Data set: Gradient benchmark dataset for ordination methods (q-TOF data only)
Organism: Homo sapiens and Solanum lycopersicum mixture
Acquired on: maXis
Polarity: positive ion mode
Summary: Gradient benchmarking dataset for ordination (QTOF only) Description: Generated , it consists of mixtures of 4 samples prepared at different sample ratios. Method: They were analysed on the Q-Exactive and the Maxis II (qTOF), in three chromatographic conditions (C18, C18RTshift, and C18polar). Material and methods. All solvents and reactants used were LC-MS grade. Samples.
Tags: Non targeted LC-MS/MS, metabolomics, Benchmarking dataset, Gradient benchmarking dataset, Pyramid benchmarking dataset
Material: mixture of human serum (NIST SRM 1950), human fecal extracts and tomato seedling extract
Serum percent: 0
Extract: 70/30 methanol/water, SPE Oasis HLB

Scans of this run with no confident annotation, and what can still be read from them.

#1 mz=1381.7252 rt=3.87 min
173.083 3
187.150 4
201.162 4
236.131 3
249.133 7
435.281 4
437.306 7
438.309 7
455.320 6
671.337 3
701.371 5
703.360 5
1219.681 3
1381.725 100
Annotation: Likely Coreanoside F1, CC1CCC2(C(=O)OC3OC(CO)C(O)C(O)C3O)CCC3(C)C(=CCC4C5(C)CC(O)C(O)C(C)(C(=O)OC6C(O)CC7(C)C(CCC8(C)C7CC=C7C9C(C(=O)OC%10OC(CO)C(O)C(O)C%10O)(CCC(C)C9(C)O)CCC78C)C6(CO)C(=O)O)C5CCC43C)C2C1(C)O or a close isomer (C72H110O24, [M+Na]+). This ion alone may not settle the call.
Fragment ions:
  249.133: C11H21O6+
  437.306: C29H41O3+
  438.309: C27H43NaO3+•
  455.320: C22H47O9+
  1381.725: precursor

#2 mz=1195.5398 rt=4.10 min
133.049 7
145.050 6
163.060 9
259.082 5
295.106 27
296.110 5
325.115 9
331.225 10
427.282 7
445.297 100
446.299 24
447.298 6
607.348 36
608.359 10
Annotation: Ion formula C55H87O28+; adduct and structure open.

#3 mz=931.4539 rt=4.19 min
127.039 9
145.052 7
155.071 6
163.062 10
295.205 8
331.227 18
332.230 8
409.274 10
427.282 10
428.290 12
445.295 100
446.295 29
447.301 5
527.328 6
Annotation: [M+H]+ of C45H70O20; a weak lead is CC1CCC2(OC1)OC1CC3C4CCC5CC(OC6OC(CO)C(OC7OC(CO)C(O)C(O)C7OC7OC(CO)C(O)C(O)C7O)C(O)C6O)C(O)CC5(C)C4=CC(=O)C3(C)C1C2C or something close to it. Likely class: Steroids and steroid derivatives.
Candidates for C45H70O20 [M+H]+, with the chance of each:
  CC1CCC2(OC1)OC1CC3C4CCC5CC(OC6OC(CO)C(OC7OC(CO)C(O)C(O)C7OC7OC(CO)C(O)C(O)C7O)C(O)C6O)C(O)CC5(C)C4=CC(=O)C3(C)C1C2C (0.40)
  other (0.60)
Fragment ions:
  127.039: C6H7O3+
  155.071: C8H11O3+
  295.205: C21H27O+
  331.227: C21H31O3+
  409.274: C27H37O3+
  445.295: C27H41O5+

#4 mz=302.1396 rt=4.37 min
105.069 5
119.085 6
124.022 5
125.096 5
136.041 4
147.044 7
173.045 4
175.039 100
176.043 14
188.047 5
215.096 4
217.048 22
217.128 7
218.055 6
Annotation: Ranked ion formulas (unconfirmed): C17H20NO4+ (39% of fragment height). Top candidate: [M+H]+ of C17H19NO4. Assuming C17H20NO4+: fragments: 175.039 C10H7O3+, 147.044 C9H7O2+, 125.096 C8H13O+, 119.085 C9H11+, 105.069 C8H9+.

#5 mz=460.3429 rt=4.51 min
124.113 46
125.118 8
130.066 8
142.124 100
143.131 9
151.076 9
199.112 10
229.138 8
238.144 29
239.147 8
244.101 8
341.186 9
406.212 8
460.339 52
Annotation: Low-mass fragments fit 151.076 C9H11O2+, 130.066 C9H8N+.

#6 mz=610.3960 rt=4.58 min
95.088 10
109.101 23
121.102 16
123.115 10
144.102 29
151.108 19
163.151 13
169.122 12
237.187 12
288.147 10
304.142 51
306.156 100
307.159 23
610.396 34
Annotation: Low-mass fragments fit 151.108 C5H15N2O3+, 144.102 C7H14NO2+, 109.101 C8H13+.

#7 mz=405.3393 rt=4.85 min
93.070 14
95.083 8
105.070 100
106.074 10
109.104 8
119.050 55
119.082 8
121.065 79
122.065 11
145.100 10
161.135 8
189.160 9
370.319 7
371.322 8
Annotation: Best ion formula, uncertain: C26H45O3+. A better scan would help confirm this.
Fragment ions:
  93.070: C7H9+
  105.070: C8H9+
  119.050: C8H7O+
  121.065: C8H9O+

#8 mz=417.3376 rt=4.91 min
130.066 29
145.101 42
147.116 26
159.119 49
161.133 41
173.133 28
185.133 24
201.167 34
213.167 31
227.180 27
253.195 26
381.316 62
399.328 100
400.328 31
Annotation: Ion formula C27H45O3+; adduct and structure open.
